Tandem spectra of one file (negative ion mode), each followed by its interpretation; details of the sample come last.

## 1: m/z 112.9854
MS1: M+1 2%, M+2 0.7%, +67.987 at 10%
strong (>30%): 68.995 [CF3- loss of CO2]
medium (5-30%): 84.990 [CF3O- loss of CO]
weak (<5%): 68.090 111.013 112.985 [C2F3O2- (precursor)]
Assignment: [M-H]- of C2HF3O2; best candidate, uncertain: Trifluoroacetic acid, O=C(O)C(F)(F)F. It comes off at 805 s. Energy setting: 35.
Possible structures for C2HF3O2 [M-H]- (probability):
- Trifluoroacetic acid, O=C(O)C(F)(F)F, p=51%
- something else, p=49%

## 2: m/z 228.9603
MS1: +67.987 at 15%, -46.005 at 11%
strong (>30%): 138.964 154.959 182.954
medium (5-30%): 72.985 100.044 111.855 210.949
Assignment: Reads as inorganic or metal-containing ion. It comes off at 804 s. Energy setting: 35.

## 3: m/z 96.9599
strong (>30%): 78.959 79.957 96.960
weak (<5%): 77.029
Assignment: Reads as inorganic or metal-containing ion. This scan alone may not settle the call. It comes off at 804 s. Energy setting: 35.

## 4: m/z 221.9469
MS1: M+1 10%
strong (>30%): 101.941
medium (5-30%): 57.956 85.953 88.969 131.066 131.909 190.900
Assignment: Reads as inorganic or metal-containing ion. It comes off at 804 s. Energy setting: 35.

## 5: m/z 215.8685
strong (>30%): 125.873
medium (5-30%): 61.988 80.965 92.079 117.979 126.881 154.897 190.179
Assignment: Reads as inorganic or metal-containing ion. This scan alone may not settle the call. It comes off at 805 s. Energy setting: 35.

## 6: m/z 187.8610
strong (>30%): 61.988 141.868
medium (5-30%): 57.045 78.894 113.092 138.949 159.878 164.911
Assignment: Reads as inorganic or metal-containing ion. This scan alone may not settle the call. It comes off at 804 s. Energy setting: 35.

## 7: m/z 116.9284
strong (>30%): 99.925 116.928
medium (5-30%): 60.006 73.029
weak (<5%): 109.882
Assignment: Reads as inorganic or metal-containing ion. It comes off at 804 s. Energy setting: 35.

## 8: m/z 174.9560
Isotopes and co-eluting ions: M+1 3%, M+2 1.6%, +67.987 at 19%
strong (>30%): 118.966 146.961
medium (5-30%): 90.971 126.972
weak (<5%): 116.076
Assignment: Reads as calcium adduct ion (CaC3H3O6-). It comes off at 804 s. Energy setting: 35.

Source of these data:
Sample origin: Vibrio cholerae
MS platform: Thermo Fusion Orbitrap
Method: rp neg
Strain: N16961 background
Material: bacterial cells
Run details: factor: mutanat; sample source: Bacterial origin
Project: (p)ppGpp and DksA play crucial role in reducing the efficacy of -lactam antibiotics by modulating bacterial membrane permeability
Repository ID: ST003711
